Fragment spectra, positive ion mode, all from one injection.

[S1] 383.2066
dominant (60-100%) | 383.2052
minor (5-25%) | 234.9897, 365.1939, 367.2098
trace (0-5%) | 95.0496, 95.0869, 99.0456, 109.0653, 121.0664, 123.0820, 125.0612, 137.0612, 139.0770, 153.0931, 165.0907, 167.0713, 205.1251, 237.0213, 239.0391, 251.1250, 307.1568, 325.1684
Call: Best ion formula, uncertain: C20H31O7+. This scan alone may not settle the call. Elutes at 134 s.

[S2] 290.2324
dominant (60-100%) | 227.1640 [C13H23O3+ loss of C2H9NO]
major (25-60%) | 109.1015 [C8H13+ loss of C7H19NO4], 127.1119 [C8H15O+ loss of C7H17NO3], 209.1535 [C13H21O2+ loss of C2H11NO2]
minor (5-25%) | 99.0444 [C5H7O2+ loss of C10H25NO2], 107.0871, 109.0663, 111.0807 [C7H11O+ loss of C8H21NO3], 123.0442 [C7H7O2+ loss of C8H25NO2], 123.0806, 133.1013 [C10H13+ loss of C5H19NO4], 135.0804, 139.0389, 151.1116 [C10H15O+ loss of C5H17NO3], 153.0910 [C9H13O2+ loss of C6H19NO2], 163.1118, 173.1349, 181.0494, 191.1430 [C13H19O+ loss of C2H13NO3], 210.1603, 228.1674, 290.2335 [C15H32NO4+ (precursor)]
Call: Ion C15H32NO4+, likely [M+NH4]+ of C15H28O4; structure open. Estimated probability 0.86. Elutes at 150 s.

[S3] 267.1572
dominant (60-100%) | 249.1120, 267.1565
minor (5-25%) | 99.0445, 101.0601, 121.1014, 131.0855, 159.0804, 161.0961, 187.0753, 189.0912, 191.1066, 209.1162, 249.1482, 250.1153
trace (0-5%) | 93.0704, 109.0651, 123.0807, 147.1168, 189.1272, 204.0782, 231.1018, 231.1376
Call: Best ion formula, uncertain: C13H24NaO4+. This scan alone may not settle the call. Elutes at 144 s.

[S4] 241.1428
dominant (60-100%) | 99.0445 [C5H7O2+ loss of C8H14O2]
major (25-60%) | 95.0496 [C6H7O+ loss of C7H14O3], 109.0651 [C7H9O+ loss of C6H12O3], 123.0806, 207.1379, 223.1364
minor (5-25%) | 81.0705 [C6H9+ loss of C7H12O4], 93.0704 [C7H9+ loss of C6H12O4], 95.0860 [C7H11+ loss of C6H10O4], 97.0652 [C6H9O+ loss of C7H12O3], 107.0496 [C7H7O+ loss of C6H14O3], 107.0859 [C8H11+ loss of C5H10O4], 111.0808 [C7H11O+ loss of C6H10O3], 125.0978, 137.0961 [C9H13O+ loss of C4H8O3], 141.0910 [C8H13O2+ loss of C5H8O2], 149.0982, 163.1116 [C11H15O+ loss of C2H6O3], 165.0910 [C10H13O2+ loss of C3H8O2], 205.1255, 207.1021 [C12H15O3+ loss of CH6O], 241.1422 [C13H21O4+ (precursor)]
Call: Ion C13H21O4+, likely [M+H]+ of C13H20O4; structure open. Estimated probability 0.82. Elutes at 134 s.

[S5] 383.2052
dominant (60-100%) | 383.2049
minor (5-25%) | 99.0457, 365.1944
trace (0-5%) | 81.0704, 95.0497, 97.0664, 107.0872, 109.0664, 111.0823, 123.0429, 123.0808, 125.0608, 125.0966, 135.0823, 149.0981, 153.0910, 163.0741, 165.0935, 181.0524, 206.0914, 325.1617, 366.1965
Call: Best ion formula, uncertain: C18H32NaO7+. This scan alone may not settle the call. Elutes at 146 s.

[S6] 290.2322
dominant (60-100%) | 139.0390
major (25-60%) | 99.0445 [C5H7O2+ loss of C10H25NO2], 123.0443 [C7H7O2+ loss of C8H25NO2], 127.0755 [C7H11O2+ loss of C8H21NO2], 209.1536 [C13H21O2+ loss of C2H11NO2], 237.1121
minor (5-25%) | 85.0654 [C5H9O+], 95.0497 [C6H7O+ loss of C9H25NO3], 101.0602 [C5H9O2+ loss of C10H23NO2], 109.0652 [C7H9O+ loss of C8H23NO3], 123.0807, 125.0962, 147.0442, 151.0392, 151.1138, 153.0910 [C9H13O2+ loss of C6H19NO2], 163.1118, 165.0547, 181.0499, 195.1015, 255.1269, 273.1870
Call: Best ion formula, uncertain: C15H32NO4+. This scan alone may not settle the call. Estimated probability 0.75. Elutes at 138 s.

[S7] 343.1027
dominant (60-100%) | 181.0495 [C9H9O4+ loss of C6H10O5]
minor (5-25%) | 140.0467, 155.0702 [C8H11O3+ loss of C7H8O6], 182.0529, 211.0753 [C14H11O2+ loss of CH8O7]
trace (0-5%) | 81.0341 [C5H5O+], 85.0290, 95.0497, 97.0288, 99.0445 [C5H7O2+], 109.0288, 109.0652, 123.0442, 130.1227, 171.0652, 191.0703, 199.0600, 225.0909, 263.1106, 291.1062, 313.1125, 325.0916 [C15H17O8+ loss of H2O]
Call: [M+H-H2O]+ of C15H20O10; a weak lead is COc1cc(C(=O)OCC2OC(O)C(O)C(O)C2O)cc(OC)c1O or something close to it. Estimated probability 0.52. Elutes at 147 s.
Candidates for C15H20O10 [M+H-H2O]+, with the chance of each: COc1cc(C(=O)OCC2OC(O)C(O)C(O)C2O)cc(OC)c1O: 38%; Benzoic acid + 1O, 2MeO, O-Hex, COc1cc(C(=O)OC2OC(CO)C(O)C(O)C2O)cc(OC)c1O: 6%; other: 56%

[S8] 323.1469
dominant (60-100%) | 323.1469 [C15H24NaO6+ (precursor)]
minor (5-25%) | 95.0496 [C6H7O+], 99.0445 [C5H7O2+], 109.0652 [C7H9O+], 123.0807, 165.0911 [C10H13O2+ loss of C5H11NaO4], 181.0521, 305.1362 [C15H22NaO5+ loss of H2O], 307.1570
trace (0-5%) | 81.0706 [C6H9+], 85.0654 [C5H9O+], 97.0651 [C6H9O+], 107.0859 [C8H11+], 111.0809 [C7H11O+], 125.0597 [C7H9O2+ loss of C8H15NaO4], 125.0978, 127.0756 [C7H11O2+ loss of C8H13NaO4], 135.0805, 149.0980, 151.0752 [C9H11O2+ loss of C6H13NaO4], 153.0912 [C9H13O2+ loss of C6H11NaO4], 306.1433 [C15H23NaO5+•]
Call: Ion C15H24NaO6+, likely [M+Na]+ of C15H24O6; structure open. Estimated probability 0.85. Elutes at 147 s.

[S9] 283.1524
dominant (60-100%) | 251.1251 [C12H20NaO4+ loss of CH4O], 283.1514 [C13H24NaO5+ (precursor)]
major (25-60%) | 95.0496 [C6H7O+ loss of C7H17NaO4], 99.0444 [C5H7O2+ loss of C8H17NaO3], 121.0287 [C7H5O2+ loss of C6H19NaO3], 123.0439 [C7H7O2+ loss of C6H17NaO3], 123.0806, 165.0906 [C10H13O2+ loss of C3H11NaO3], 183.1015 [C10H15O3+ loss of C3H9NaO2], 207.1014, 225.1114, 247.1327, 265.1428
minor (5-25%) | 93.0703 [C7H9+ loss of C6H15NaO5], 95.0860 [C7H11+ loss of C6H13NaO5], 97.0652 [C6H9O+ loss of C7H15NaO4], 109.0651 [C7H9O+ loss of C6H15NaO4], 137.0961 [C9H13O+ loss of C4H11NaO4], 139.0771, 147.0804 [C10H11O+ loss of C3H13NaO4], 189.0912, 205.1224 [C13H17O2+ loss of H7NaO3]
Call: Best ion formula, uncertain: C13H24NaO5+. This scan alone may not settle the call. Estimated probability 0.70. Elutes at 145 s.

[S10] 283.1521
dominant (60-100%) | 283.1514 [C13H24NaO5+ (precursor)]
major (25-60%) | 265.1422 [C13H22NaO4+ loss of H2O]
minor (5-25%) | 95.0496 [C6H7O+ loss of C7H17NaO4], 99.0445 [C5H7O2+ loss of C8H17NaO3], 105.0703 [C8H9+ loss of C5H15NaO5], 111.0444 [C6H7O2+ loss of C7H17NaO3], 119.0857 [C9H11+ loss of C4H13NaO5], 123.0806, 145.1012 [C11H13+ loss of C2H11NaO5], 147.0805 [C10H11O+ loss of C3H13NaO4], 159.0805 [C11H11O+ loss of C2H13NaO4], 159.1168 [C12H15+ loss of CH9NaO5], 175.0754, 187.1117 [C13H15O+ loss of H9NaO4], 193.0859, 199.1117, 201.1274, 217.1223, 229.1224, 247.1327, 251.0857, 266.1458
Call: Best ion formula, uncertain: C13H24NaO5+. This scan alone may not settle the call. Estimated probability 0.80. Elutes at 128 s.

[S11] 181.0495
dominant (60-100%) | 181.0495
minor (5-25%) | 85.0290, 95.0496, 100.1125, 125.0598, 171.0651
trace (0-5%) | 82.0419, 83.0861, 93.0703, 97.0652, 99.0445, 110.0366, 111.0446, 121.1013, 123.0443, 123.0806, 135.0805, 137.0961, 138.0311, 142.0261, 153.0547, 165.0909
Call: Ion formula C9H9O4+; adduct and structure open. May be an in-source fragment. Elutes at 150 s.

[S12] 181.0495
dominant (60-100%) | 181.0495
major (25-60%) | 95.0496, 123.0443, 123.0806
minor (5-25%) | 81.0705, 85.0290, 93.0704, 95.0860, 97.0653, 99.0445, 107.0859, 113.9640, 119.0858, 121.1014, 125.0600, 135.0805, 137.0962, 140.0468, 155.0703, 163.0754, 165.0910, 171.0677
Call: Likely Syringic acid, COc1cc(C(=O)O)cc(OC)c1O or a close isomer (C9H10O5, [M+H-H2O]+). Elutes at 137 s.

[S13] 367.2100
dominant (60-100%) | 236.1392, 367.2100 [C18H32NaO6+ (precursor)]
major (25-60%) | 218.1287
minor (5-25%) | 148.0505, 237.1426, 349.1986 [C18H30NaO5+ loss of H2O]
trace (0-5%) | 99.0445, 109.0652, 219.1323, 309.1675, 351.2148
Call: Ion C18H32NaO6+, likely [M+Na]+ of C18H32O6; structure open. This scan alone may not settle the call. Estimated probability 0.83. Elutes at 148 s.
Candidates for C18H32O6 [M+Na]+, with the chance of each: delta14-9-PhytoF, CCC(O)C=CC(O)C1CC(O)C(CCCCCCCC(=O)O)O1: 12%; delta10-13-PhytoF, CCC1OC(C(O)C=CC(O)CCCCCCCC(=O)O)CC1O: 5%; delta14-10-PhytoF, CCC(O)C=CC1OC(C(O)CCCCCCCC(=O)O)CC1O: 5%; FA 18:2+4O, CCC(O)C1CC(O)C(C=CC(O)CCCCCCCC(=O)O)O1: 5%; CCC(O)C1CC(O)C(CC=CCC(O)CCCCCC(=O)O)O1: 4%; other: 69%

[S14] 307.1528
dominant (60-100%) | 99.0445 [C5H7O2+], 123.0822, 125.0963
major (25-60%) | 93.0704 [C7H9+], 95.0497 [C6H7O+], 95.0860 [C7H11+], 98.9758, 107.0858 [C8H11+], 109.0665, 111.0821, 125.0600 [C7H9O2+ loss of C10H14O3], 127.1119 [C8H15O+ loss of C9H8O4], 135.0823, 137.0962 [C9H13O+ loss of C8H10O4], 149.0983, 165.0934, 167.0702 [C9H11O3+ loss of C8H12O2], 181.0493 [C9H9O4+ loss of C8H14O], 189.1303, 234.0864, 291.1626, 293.1423
Call: Ion C17H23O5+, likely [M+H]+ of C17H22O5; structure open. Estimated probability 0.74. Elutes at 139 s.

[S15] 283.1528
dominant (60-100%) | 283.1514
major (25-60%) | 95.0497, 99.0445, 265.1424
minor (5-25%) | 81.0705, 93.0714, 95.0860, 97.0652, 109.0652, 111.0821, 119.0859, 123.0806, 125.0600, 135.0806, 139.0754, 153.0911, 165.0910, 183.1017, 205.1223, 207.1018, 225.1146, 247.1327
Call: Losses from the precursor: H2O to 265.1424, 2 H2O to 247.1327. Fragments with one fitting formula: 125.0600 C7H9O2+, 119.0859 C9H11+, 109.0652 C7H9O+, 99.0445 C5H7O2+, 97.0652 C6H9O+, 95.0860 C7H11+, 95.0497 C6H7O+, 81.0705 C6H9+. Formula: undetermined. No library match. Elutes at 140 s.

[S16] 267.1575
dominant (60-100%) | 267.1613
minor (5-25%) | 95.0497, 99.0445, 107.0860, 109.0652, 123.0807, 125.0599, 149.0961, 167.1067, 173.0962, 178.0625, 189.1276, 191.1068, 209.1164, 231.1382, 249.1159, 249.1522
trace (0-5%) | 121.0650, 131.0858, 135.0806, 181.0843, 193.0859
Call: Fragments with one fitting formula: 149.0961 C10H13O+, 131.0858 C10H11+, 125.0599 C7H9O2+, 121.0650 C8H9O+, 99.0445 C5H7O2+. Formula: undetermined. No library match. Elutes at 125 s.

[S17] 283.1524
dominant (60-100%) | 283.1516 [C13H24NaO5+ (precursor)]
major (25-60%) | 265.1418 [C13H22NaO4+ loss of H2O]
minor (5-25%) | 95.0497 [C6H7O+ loss of C7H17NaO4], 99.0445 [C5H7O2+ loss of C8H17NaO3], 106.0667, 109.0664, 123.0807, 125.0599 [C7H9O2+ loss of C6H15NaO3], 166.0886, 187.1118 [C13H15O+ loss of H9NaO4], 189.0911, 205.1224 [C13H17O2+ loss of H7NaO3], 207.1018, 225.1107 [C10H18NaO4+ loss of C3H6O], 231.1017, 247.1328
trace (0-5%) | 93.0704 [C7H9+ loss of C6H15NaO5], 97.0652 [C6H9O+ loss of C7H15NaO4], 139.0771, 145.1012 [C11H13+ loss of C2H11NaO5], 159.1168 [C12H15+ loss of CH9NaO5], 229.1223
Call: Ion C13H24NaO5+, likely [M+Na]+ of C13H24O5; structure open. This scan alone may not settle the call. Estimated probability 0.72. Elutes at 134 s.

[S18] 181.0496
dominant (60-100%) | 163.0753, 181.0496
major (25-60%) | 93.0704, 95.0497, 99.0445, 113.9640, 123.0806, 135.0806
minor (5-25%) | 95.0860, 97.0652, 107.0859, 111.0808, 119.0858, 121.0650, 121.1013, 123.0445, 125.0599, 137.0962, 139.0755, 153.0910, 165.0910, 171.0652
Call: Ion formula C9H9O4+; adduct and structure open. Elutes at 126 s.

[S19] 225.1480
dominant (60-100%) | 95.0860 [C7H11+ loss of C6H10O3], 99.0445 [C5H7O2+ loss of C8H14O], 123.0807, 149.0962 [C10H13O+ loss of C3H8O2], 155.0703 [C8H11O3+ loss of C5H10], 167.0703 [C9H11O3+ loss of C4H10], 181.0496
major (25-60%) | 93.0704 [C7H9+ loss of C6H12O3], 95.0497 [C6H7O+ loss of C7H14O2], 107.0859 [C8H11+ loss of C5H10O3], 109.0652 [C7H9O+ loss of C6H12O2], 111.0808 [C7H11O+ loss of C6H10O2], 119.0858 [C9H11+ loss of C4H10O3], 121.1014, 139.0755 [C8H11O2+ loss of C5H10O], 140.0468 [C7H8O3+•], 161.1325 [C12H17+ loss of CH2O2 + H2O], 207.0652, 207.1412, 209.0810
minor (5-25%) | 165.1275 [C11H17O+ loss of C2H4O2], 177.0548
Call: Ion C13H21O3+, likely [M+H]+ of C13H20O3; structure open. Estimated probability 0.95. Elutes at 124 s.

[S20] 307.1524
dominant (60-100%) | 307.1513 [C15H24NaO5+ (precursor)]
minor (5-25%) | 99.0445 [C5H7O2+], 102.0918, 109.0652 [C7H9O+ loss of C8H15NaO4], 123.0807, 123.1170 [C9H15+ loss of C6H9NaO5], 167.0706 [C9H11O3+ loss of C6H13NaO2], 193.1384, 211.0755, 289.1463
trace (0-5%) | 81.0705 [C6H9+], 95.0497 [C6H7O+], 95.0860 [C7H11+], 107.0859 [C8H11+], 125.0962, 135.0806, 149.0961 [C10H13O+ loss of C5H11NaO4], 163.1117 [C11H15O+ loss of C4H9NaO4], 181.0497 [C9H9O4+ loss of C6H15NaO], 205.1224 [C13H17O2+ loss of C2H7NaO3], 249.1102 [C12H18NaO4+ loss of C3H6O], 291.2002
Call: Ion C15H24NaO5+, likely [M+Na]+ of C15H24O5; structure open. This scan alone may not settle the call. Estimated probability 0.71. Elutes at 148 s.

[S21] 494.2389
dominant (60-100%) | 279.1378, 297.1483 [C19H21O3+ loss of C6H15NO6]
major (25-60%) | 237.0908 [C16H13O2+], 261.1271 [C19H17O+], 280.1410
minor (5-25%) | 181.0497 [C9H9O4+], 211.0754 [C14H11O2+], 223.0757 [C15H11O2+], 223.1112 [C16H15O+], 238.0952, 251.1062 [C17H15O2+], 251.1438 [C18H19O+], 262.1302, 298.1516
trace (0-5%) | 99.0792, 133.0645, 185.0793, 199.0755, 221.0968, 224.0801, 225.0910, 239.1064
Call: Ion formula C25H36NO9+; adduct and structure open. Estimated probability 1.00. Elutes at 150 s.

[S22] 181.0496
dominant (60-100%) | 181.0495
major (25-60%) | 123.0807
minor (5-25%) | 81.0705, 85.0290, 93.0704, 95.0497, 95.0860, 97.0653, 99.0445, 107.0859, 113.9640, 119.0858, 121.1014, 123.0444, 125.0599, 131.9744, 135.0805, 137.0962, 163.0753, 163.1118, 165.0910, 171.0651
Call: Ion formula C9H9O4+; adduct and structure open. Elutes at 131 s.

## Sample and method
Listed for the study as a whole: Homo sapiens, environmental samples
Mass spectrometer: Orbitrap (Q-Exactive)
Study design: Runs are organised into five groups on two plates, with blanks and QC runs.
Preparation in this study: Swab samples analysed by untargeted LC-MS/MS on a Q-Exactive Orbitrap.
Material: swab
Accession: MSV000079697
